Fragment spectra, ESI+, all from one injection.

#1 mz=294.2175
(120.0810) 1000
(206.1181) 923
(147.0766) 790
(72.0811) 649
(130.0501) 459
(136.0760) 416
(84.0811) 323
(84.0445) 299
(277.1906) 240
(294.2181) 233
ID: C16H28N3O2+; most likely C16H27N3O2 as [M+H]+. No structure assigned. Estimated probability 0.88. Retention time: 25 s.
Fragment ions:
- 294.2181: C16H28N3O2+ precursor
- 277.1906: C16H25N2O2+
- 206.1181: C12H16NO2+
- 136.0760: C8H10NO+
- 120.0810: C8H10N+
- 84.0811: C5H10N+
- 84.0445: C4H6NO+
- 72.0811: C4H10N+
Structure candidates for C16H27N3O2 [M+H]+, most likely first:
- Cc1ccc(OCC(=O)NCCCNCCCCN)cc1 (in silico) 0.10
- Cc1ccccc1OCC(=O)NCCCNCCCCN (in silico) 0.07
- not listed 0.83

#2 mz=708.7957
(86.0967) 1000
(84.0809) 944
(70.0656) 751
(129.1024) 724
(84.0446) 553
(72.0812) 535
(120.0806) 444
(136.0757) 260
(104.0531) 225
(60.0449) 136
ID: Fragments with one fitting formula: 136.0757 C8H10NO+, 129.1024 C6H13N2O+, 120.0806 C8H10N+, 86.0967 C5H12N+, 84.0809 C5H10N+, 84.0446 C4H6NO+, 72.0812 C4H10N+, 70.0656 C4H8N+, 60.0449 C2H6NO+. Possible markers: 136.0757 (tyrosine immonium), 120.0806 (phenylalanine immonium), 86.0967 (leucine or isoleucine immonium). Retention time: 236 s.

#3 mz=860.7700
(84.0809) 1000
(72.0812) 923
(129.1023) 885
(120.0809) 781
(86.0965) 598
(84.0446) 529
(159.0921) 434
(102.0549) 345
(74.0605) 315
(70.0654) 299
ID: Fragments with one fitting formula: 159.0921 C10H11N2+, 129.1023 C6H13N2O+, 120.0809 C8H10N+, 102.0549 C4H8NO2+, 86.0965 C5H12N+, 84.0809 C5H10N+, 84.0446 C4H6NO+, 74.0605 C3H8NO+, 72.0812 C4H10N+, 70.0654 C4H8N+. Possible markers: 159.0921 (tryptophan immonium), 120.0809 (phenylalanine immonium), 86.0965 (leucine or isoleucine immonium). Retention time: 242 s.

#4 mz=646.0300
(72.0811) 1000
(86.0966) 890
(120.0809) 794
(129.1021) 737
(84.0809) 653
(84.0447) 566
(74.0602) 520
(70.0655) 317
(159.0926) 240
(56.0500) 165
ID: Fragments with one fitting formula: 159.0926 C10H11N2+, 120.0809 C8H10N+, 86.0966 C5H12N+, 84.0809 C5H10N+, 84.0447 C4H6NO+, 74.0602 C3H8NO+, 72.0811 C4H10N+, 70.0655 C4H8N+, 56.0500 C3H6N+. Possible markers: 159.0926 (tryptophan immonium), 120.0809 (phenylalanine immonium), 86.0966 (leucine or isoleucine immonium). Retention time: 244 s.

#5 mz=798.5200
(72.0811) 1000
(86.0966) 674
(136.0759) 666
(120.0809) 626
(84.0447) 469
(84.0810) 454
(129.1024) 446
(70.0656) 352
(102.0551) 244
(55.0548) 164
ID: Fragments with one fitting formula: 136.0759 C8H10NO+, 129.1024 C6H13N2O+, 120.0809 C8H10N+, 102.0551 C4H8NO2+, 86.0966 C5H12N+, 84.0810 C5H10N+, 84.0447 C4H6NO+, 72.0811 C4H10N+, 70.0656 C4H8N+, 55.0548 C4H7+. Possible markers: 136.0759 (tyrosine immonium), 120.0809 (phenylalanine immonium), 86.0966 (leucine or isoleucine immonium). Retention time: 260 s.

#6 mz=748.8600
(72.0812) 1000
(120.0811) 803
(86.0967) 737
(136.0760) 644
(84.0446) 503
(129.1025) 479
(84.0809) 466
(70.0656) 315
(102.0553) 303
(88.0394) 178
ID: Fragments with one fitting formula: 136.0760 C8H10NO+, 129.1025 C6H13N2O+, 120.0811 C8H10N+, 102.0553 C4H8NO2+, 88.0394 C3H6NO2+, 86.0967 C5H12N+, 84.0809 C5H10N+, 84.0446 C4H6NO+, 72.0812 C4H10N+, 70.0656 C4H8N+. Possible markers: 136.0760 (tyrosine immonium), 120.0811 (phenylalanine immonium), 86.0967 (leucine or isoleucine immonium). Retention time: 261 s.

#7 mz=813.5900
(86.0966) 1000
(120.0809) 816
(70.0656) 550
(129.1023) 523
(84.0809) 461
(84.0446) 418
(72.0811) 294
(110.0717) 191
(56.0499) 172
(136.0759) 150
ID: Fragments with one fitting formula: 136.0759 C8H10NO+, 129.1023 C6H13N2O+, 120.0809 C8H10N+, 110.0717 C5H8N3+, 86.0966 C5H12N+, 84.0809 C5H10N+, 84.0446 C4H6NO+, 72.0811 C4H10N+, 70.0656 C4H8N+, 56.0499 C3H6N+. Possible markers: 120.0809 (phenylalanine immonium), 110.0717 (histidine immonium), 86.0966 (leucine or isoleucine immonium). Retention time: 264 s.

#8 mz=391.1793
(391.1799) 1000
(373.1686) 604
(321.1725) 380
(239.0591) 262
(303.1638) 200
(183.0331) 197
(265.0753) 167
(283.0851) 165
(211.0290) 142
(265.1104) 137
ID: Formula candidates: C19H24FN4O4+ 0.26. Losses from the precursor: H2O to 373.1686. Retention time: 269 s.

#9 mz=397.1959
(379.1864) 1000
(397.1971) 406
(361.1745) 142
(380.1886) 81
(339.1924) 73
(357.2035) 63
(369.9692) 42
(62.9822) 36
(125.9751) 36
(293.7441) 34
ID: Formula candidates: C19H29N2O7+ 0.33; C18H34N2NaO2S2+ 0.11. Losses from the precursor: H2O to 379.1864, 2 H2O to 361.1745. Retention time: 270 s.

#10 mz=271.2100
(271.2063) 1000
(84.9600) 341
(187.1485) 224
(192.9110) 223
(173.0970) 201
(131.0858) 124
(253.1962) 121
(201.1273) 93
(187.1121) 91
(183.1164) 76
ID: Not annotated. Retention time: 270 s.

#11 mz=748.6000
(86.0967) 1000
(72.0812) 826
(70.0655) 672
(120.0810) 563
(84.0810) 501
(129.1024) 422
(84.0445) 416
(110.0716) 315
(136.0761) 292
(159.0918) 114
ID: Fragments with one fitting formula: 159.0918 C10H11N2+, 136.0761 C8H10NO+, 129.1024 C6H13N2O+, 120.0810 C8H10N+, 110.0716 C5H8N3+, 86.0967 C5H12N+, 84.0810 C5H10N+, 84.0445 C4H6NO+, 72.0812 C4H10N+, 70.0655 C4H8N+. Possible markers: 136.0761 (tyrosine immonium), 120.0810 (phenylalanine immonium), 110.0716 (histidine immonium). Retention time: 286 s.

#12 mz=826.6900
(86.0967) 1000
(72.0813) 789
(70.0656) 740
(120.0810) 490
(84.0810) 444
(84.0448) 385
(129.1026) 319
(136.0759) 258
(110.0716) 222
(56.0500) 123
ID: Fragments with one fitting formula: 136.0759 C8H10NO+, 129.1026 C6H13N2O+, 120.0810 C8H10N+, 110.0716 C5H8N3+, 86.0967 C5H12N+, 84.0810 C5H10N+, 84.0448 C4H6NO+, 72.0813 C4H10N+, 70.0656 C4H8N+, 56.0500 C3H6N+. Possible markers: 136.0759 (tyrosine immonium), 120.0810 (phenylalanine immonium), 110.0716 (histidine immonium). Retention time: 293 s.

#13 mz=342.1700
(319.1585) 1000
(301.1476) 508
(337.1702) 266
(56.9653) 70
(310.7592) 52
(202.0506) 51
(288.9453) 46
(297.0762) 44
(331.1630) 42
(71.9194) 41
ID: Tentative composition C20H24NO4+. Much of the strong signal is not assigned to this ion. Retention time: 347 s.

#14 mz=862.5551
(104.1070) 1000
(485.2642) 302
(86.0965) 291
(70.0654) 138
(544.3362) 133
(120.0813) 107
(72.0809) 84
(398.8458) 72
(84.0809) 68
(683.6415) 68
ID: Fragments with one fitting formula: 120.0813 C8H10N+, 104.1070 C5H14NO+, 86.0965 C5H12N+, 84.0809 C5H10N+, 72.0809 C4H10N+, 70.0654 C4H8N+. Possible markers: 104.1070 (choline), 86.0965 (leucine or isoleucine immonium). Retention time: 383 s.

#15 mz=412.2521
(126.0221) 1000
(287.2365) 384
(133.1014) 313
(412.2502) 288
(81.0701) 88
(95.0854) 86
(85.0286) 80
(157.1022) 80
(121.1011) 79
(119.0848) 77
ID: Tentatively the lipid FA 20:4 amide of taurine (C22H37NO4S, [M+H]+). Estimated probability 0.66. Retention time: 388 s.
Fragment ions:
- 412.2502: C22H38NO4S+ precursor
- 287.2365: C20H31O+
- 157.1022: C12H13+
- 133.1014: C10H13+
- 126.0221: C2H8NO3S+
- 121.1011: C9H13+
- 119.0848: C9H11+
- 95.0854: C7H11+
- 85.0286: C4H5O2+
- 81.0701: C6H9+

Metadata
Species: Mus musculus
MS platform: Q Exactive
Sample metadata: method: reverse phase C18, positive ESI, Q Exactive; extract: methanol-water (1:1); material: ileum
Title: ABX 3D Mouse Plates 1-16
Keywords: 3DMouse
